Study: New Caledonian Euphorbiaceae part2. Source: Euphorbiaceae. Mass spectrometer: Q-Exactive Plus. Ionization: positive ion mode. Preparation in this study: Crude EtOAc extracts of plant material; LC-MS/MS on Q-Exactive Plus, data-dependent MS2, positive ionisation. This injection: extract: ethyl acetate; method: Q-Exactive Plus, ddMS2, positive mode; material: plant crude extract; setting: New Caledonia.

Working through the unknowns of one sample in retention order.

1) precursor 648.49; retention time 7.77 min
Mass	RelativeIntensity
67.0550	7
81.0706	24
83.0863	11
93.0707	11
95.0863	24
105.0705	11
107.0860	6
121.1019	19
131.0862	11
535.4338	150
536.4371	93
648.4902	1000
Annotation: Fragments with one fitting formula: 131.0862 C10H11+, 121.1019 C9H13+, 105.0705 C8H9+, 95.0863 C7H11+, 93.0707 C7H9+, 81.0706 C6H9+.

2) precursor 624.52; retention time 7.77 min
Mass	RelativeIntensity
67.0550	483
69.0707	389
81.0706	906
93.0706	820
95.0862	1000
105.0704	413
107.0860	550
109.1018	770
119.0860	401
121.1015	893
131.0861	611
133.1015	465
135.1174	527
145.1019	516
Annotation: Fragments with one fitting formula: 145.1019 C11H13+, 135.1174 C10H15+, 133.1015 C10H13+, 131.0861 C10H11+, 121.1015 C9H13+, 119.0860 C9H11+, 109.1018 C8H13+, 107.0860 C8H11+, 105.0704 C8H9+, 95.0862 C7H11+, 93.0706 C7H9+, 81.0706 C6H9+.

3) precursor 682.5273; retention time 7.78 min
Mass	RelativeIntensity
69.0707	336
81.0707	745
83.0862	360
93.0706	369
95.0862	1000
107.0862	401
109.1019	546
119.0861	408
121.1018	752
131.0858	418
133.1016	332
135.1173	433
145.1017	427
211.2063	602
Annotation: Fragments with one fitting formula: 145.1017 C11H13+, 135.1173 C10H15+, 133.1016 C10H13+, 131.0858 C10H11+, 121.1018 C9H13+, 119.0861 C9H11+, 109.1019 C8H13+, 107.0862 C8H11+, 95.0862 C7H11+, 93.0706 C7H9+, 83.0862 C6H11+.

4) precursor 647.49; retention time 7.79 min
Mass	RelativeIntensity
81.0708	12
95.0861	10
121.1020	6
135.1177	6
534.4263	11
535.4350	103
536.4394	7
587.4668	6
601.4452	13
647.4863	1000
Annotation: Fragments with one fitting formula: 135.1177 C10H15+, 95.0861 C7H11+.

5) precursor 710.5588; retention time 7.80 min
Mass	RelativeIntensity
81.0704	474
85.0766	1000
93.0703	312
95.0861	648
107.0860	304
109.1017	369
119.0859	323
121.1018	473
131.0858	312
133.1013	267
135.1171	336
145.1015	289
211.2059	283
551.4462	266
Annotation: Fragments with one fitting formula: 145.1015 C11H13+, 135.1171 C10H15+, 133.1013 C10H13+, 131.0858 C10H11+, 121.1018 C9H13+, 119.0859 C9H11+, 109.1017 C8H13+, 107.0860 C8H11+, 95.0861 C7H11+, 93.0703 C7H9+, 85.0766 C4H9N2+, 81.0704 C6H9+.

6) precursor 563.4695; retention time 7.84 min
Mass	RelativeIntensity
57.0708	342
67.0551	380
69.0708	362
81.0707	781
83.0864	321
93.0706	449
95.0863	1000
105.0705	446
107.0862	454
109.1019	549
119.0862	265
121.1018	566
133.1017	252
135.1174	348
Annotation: Fragments with one fitting formula: 135.1174 C10H15+, 133.1017 C10H13+, 121.1018 C9H13+, 119.0862 C9H11+, 109.1019 C8H13+, 107.0862 C8H11+, 105.0705 C8H9+, 95.0863 C7H11+, 93.0706 C7H9+.

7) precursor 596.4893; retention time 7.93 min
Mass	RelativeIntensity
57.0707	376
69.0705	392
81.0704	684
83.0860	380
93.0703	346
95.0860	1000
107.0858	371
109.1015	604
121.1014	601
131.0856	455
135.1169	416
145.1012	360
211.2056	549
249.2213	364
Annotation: Fragments with one fitting formula: 145.1012 C11H13+, 135.1169 C10H15+, 131.0856 C10H11+, 121.1014 C9H13+, 109.1015 C8H13+, 107.0858 C8H11+, 95.0860 C7H11+, 93.0703 C7H9+, 83.0860 C6H11+, 81.0704 C6H9+, 69.0705 C5H9+.

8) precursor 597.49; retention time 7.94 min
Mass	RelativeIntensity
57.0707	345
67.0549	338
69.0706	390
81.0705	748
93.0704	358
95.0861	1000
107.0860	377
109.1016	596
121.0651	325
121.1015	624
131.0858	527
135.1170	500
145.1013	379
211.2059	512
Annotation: Fragments with one fitting formula: 145.1013 C11H13+, 135.1170 C10H15+, 131.0858 C10H11+, 121.1015 C9H13+, 121.0651 C8H9O+, 109.1016 C8H13+, 107.0860 C8H11+, 95.0861 C7H11+, 93.0704 C7H9+, 81.0705 C6H9+, 69.0706 C5H9+, 67.0549 C5H7+.

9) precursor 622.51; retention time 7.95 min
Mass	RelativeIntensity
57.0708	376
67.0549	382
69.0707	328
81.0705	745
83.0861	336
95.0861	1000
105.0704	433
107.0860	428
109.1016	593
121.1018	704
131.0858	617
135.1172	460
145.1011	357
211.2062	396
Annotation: Fragments with one fitting formula: 145.1011 C11H13+, 135.1172 C10H15+, 131.0858 C10H11+, 121.1018 C9H13+, 109.1016 C8H13+, 107.0860 C8H11+, 105.0704 C8H9+, 95.0861 C7H11+, 83.0861 C6H11+, 81.0705 C6H9+, 67.0549 C5H7+.

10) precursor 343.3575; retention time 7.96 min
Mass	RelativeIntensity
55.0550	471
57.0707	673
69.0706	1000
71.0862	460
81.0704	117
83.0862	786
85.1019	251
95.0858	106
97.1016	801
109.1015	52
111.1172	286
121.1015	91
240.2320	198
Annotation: Fragments with one fitting formula: 121.1015 C9H13+, 111.1172 C8H15+, 109.1015 C8H13+, 97.1016 C7H13+, 95.0858 C7H11+, 85.1019 C6H13+, 83.0862 C6H11+, 81.0704 C6H9+, 71.0862 C5H11+, 69.0706 C5H9+.

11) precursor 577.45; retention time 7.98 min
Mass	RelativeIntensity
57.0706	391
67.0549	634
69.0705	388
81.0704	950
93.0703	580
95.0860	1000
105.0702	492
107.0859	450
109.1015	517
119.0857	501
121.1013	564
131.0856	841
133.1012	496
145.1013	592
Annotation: Fragments with one fitting formula: 145.1013 C11H13+, 133.1012 C10H13+, 131.0856 C10H11+, 121.1013 C9H13+, 119.0857 C9H11+, 109.1015 C8H13+, 107.0859 C8H11+, 105.0702 C8H9+, 95.0860 C7H11+, 93.0703 C7H9+, 81.0704 C6H9+, 69.0705 C5H9+, 67.0549 C5H7+.

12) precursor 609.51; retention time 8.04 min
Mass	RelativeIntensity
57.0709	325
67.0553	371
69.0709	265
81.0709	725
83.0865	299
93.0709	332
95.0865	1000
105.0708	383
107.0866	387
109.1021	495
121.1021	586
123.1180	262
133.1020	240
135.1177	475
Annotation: Fragments with one fitting formula: 135.1177 C10H15+, 133.1020 C10H13+.

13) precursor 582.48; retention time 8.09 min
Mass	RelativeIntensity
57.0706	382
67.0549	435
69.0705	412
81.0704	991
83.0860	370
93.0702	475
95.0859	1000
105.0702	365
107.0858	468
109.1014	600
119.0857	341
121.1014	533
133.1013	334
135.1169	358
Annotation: Fragments with one fitting formula: 135.1169 C10H15+, 133.1013 C10H13+, 121.1014 C9H13+, 119.0857 C9H11+, 109.1014 C8H13+, 107.0858 C8H11+, 105.0702 C8H9+, 95.0859 C7H11+, 93.0702 C7H9+, 83.0860 C6H11+, 81.0704 C6H9+, 69.0705 C5H9+, 67.0549 C5H7+.

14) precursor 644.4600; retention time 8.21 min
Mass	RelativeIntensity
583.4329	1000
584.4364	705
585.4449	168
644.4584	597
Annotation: Best ion formula, uncertain: C37H64NaO7+. The selected precursor is its M+1 isotope peak. (p = 0.76)

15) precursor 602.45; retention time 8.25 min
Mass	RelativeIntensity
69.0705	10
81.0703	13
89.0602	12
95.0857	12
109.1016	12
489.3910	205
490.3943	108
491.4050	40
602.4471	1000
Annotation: Fragments with one fitting formula: 109.1016 C8H13+, 95.0857 C7H11+, 89.0602 C4H9O2+, 81.0703 C6H9+.

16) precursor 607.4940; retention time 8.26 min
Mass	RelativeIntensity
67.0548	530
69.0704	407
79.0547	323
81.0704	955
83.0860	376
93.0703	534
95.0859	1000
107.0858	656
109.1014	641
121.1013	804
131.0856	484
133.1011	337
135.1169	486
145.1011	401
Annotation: Fragments with one fitting formula: 145.1011 C11H13+, 135.1169 C10H15+, 133.1011 C10H13+, 131.0856 C10H11+, 121.1013 C9H13+, 109.1014 C8H13+, 107.0858 C8H11+, 95.0859 C7H11+, 93.0703 C7H9+, 83.0860 C6H11+, 81.0704 C6H9+, 79.0547 C6H7+, 69.0704 C5H9+, 67.0548 C5H7+.

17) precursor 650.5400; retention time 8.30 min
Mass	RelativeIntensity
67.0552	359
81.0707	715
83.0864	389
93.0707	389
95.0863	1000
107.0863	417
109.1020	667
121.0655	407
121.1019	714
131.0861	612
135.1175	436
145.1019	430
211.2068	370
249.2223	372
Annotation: Fragments with one fitting formula: 145.1019 C11H13+, 135.1175 C10H15+, 131.0861 C10H11+, 121.1019 C9H13+, 121.0655 C8H9O+, 109.1020 C8H13+.

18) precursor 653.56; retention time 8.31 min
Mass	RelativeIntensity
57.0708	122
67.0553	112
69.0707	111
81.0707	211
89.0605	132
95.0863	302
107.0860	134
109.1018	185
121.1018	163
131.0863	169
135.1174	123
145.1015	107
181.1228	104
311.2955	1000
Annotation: Fragments with one fitting formula: 145.1015 C11H13+, 135.1174 C10H15+, 131.0863 C10H11+, 121.1018 C9H13+, 109.1018 C8H13+, 107.0860 C8H11+, 95.0863 C7H11+, 89.0605 C4H9O2+.

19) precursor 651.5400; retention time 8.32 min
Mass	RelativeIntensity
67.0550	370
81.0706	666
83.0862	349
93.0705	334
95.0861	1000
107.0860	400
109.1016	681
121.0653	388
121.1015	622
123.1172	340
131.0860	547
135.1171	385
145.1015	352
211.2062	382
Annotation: Fragments with one fitting formula: 145.1015 C11H13+, 135.1171 C10H15+, 131.0860 C10H11+, 123.1172 C9H15+, 121.1015 C9H13+, 121.0653 C8H9O+, 109.1016 C8H13+, 107.0860 C8H11+, 95.0861 C7H11+, 93.0705 C7H9+, 83.0862 C6H11+, 81.0706 C6H9+.

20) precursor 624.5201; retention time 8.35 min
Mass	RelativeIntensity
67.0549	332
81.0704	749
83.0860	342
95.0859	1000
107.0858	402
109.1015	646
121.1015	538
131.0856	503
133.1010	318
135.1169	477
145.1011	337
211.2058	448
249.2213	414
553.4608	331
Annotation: Fragments with one fitting formula: 145.1011 C11H13+, 135.1169 C10H15+, 133.1010 C10H13+, 131.0856 C10H11+, 121.1015 C9H13+, 109.1015 C8H13+, 107.0858 C8H11+, 95.0859 C7H11+, 83.0860 C6H11+, 81.0704 C6H9+, 67.0549 C5H7+.

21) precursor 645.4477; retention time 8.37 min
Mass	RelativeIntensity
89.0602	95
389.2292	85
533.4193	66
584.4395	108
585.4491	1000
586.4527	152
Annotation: Fragments with one fitting formula: 89.0602 C4H9O2+.

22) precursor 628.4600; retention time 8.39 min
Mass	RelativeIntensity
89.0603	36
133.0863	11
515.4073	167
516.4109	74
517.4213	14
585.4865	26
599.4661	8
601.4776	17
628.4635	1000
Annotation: Fragments with one fitting formula: 133.0863 C6H13O3+, 89.0603 C4H9O2+. Possible markers: 89.0603 (polyethylene glycol unit).

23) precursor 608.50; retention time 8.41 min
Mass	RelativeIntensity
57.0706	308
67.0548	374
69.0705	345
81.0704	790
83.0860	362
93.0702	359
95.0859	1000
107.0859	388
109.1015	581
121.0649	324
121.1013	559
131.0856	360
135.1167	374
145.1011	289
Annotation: Fragments with one fitting formula: 145.1011 C11H13+, 135.1167 C10H15+, 131.0856 C10H11+, 121.1013 C9H13+, 121.0649 C8H9O+, 109.1015 C8H13+, 107.0859 C8H11+, 95.0859 C7H11+, 93.0702 C7H9+, 83.0860 C6H11+, 81.0704 C6H9+, 69.0705 C5H9+, 67.0548 C5H7+, 57.0706 C4H9+.

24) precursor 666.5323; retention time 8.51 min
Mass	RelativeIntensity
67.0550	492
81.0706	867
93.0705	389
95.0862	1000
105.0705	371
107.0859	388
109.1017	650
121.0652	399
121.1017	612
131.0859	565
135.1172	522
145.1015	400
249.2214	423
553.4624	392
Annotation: Fragments with one fitting formula: 145.1015 C11H13+, 135.1172 C10H15+, 131.0859 C10H11+, 121.1017 C9H13+, 121.0652 C8H9O+, 109.1017 C8H13+, 107.0859 C8H11+, 105.0705 C8H9+, 95.0862 C7H11+, 93.0705 C7H9+, 81.0706 C6H9+.

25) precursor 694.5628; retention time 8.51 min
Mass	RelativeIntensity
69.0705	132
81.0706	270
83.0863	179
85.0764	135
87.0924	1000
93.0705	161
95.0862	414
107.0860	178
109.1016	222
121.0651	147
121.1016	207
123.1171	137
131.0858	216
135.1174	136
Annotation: Fragments with one fitting formula: 135.1174 C10H15+, 131.0858 C10H11+, 123.1171 C9H15+, 121.1016 C9H13+, 121.0651 C8H9O+, 109.1016 C8H13+, 107.0860 C8H11+, 95.0862 C7H11+, 93.0705 C7H9+, 87.0924 C4H11N2+, 85.0764 C4H9N2+, 69.0705 C5H9+.

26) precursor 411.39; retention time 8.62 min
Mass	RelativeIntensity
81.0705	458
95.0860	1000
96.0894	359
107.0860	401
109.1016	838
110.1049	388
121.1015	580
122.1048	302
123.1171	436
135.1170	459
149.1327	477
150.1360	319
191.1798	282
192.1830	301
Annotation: Fragments with one fitting formula: 149.1327 C11H17+, 135.1170 C10H15+, 123.1171 C9H15+, 121.1015 C9H13+, 109.1016 C8H13+, 107.0860 C8H11+, 95.0860 C7H11+, 81.0705 C6H9+.

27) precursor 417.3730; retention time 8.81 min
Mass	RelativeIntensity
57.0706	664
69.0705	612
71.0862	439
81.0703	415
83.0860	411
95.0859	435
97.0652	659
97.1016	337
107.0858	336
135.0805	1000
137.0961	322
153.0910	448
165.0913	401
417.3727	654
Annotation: Fragments with one fitting formula: 137.0961 C9H13O+, 135.0805 C9H11O+, 107.0858 C8H11+, 97.1016 C7H13+, 97.0652 C6H9O+, 95.0859 C7H11+, 83.0860 C6H11+, 81.0703 C6H9+, 71.0862 C5H11+, 69.0705 C5H9+.

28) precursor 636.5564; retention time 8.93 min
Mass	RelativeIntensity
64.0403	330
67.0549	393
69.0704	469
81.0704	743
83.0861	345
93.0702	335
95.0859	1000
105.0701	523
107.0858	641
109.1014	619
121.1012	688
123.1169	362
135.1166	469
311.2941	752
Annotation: Fragments with one fitting formula: 135.1166 C10H15+, 123.1169 C9H15+, 121.1012 C9H13+, 109.1014 C8H13+, 107.0858 C8H11+, 105.0701 C8H9+, 95.0859 C7H11+, 93.0702 C7H9+, 83.0861 C6H11+, 81.0704 C6H9+, 69.0704 C5H9+, 67.0549 C5H7+.

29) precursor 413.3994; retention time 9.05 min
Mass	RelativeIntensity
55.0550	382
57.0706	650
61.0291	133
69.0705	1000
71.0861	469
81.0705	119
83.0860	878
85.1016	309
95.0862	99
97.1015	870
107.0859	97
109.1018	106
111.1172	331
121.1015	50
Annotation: Fragments with one fitting formula: 121.1015 C9H13+, 111.1172 C8H15+, 109.1018 C8H13+, 107.0859 C8H11+, 97.1015 C7H13+, 95.0862 C7H11+, 85.1016 C6H13+, 83.0860 C6H11+, 81.0705 C6H9+, 71.0861 C5H11+, 69.0705 C5H9+, 61.0291 C2H5O2+.
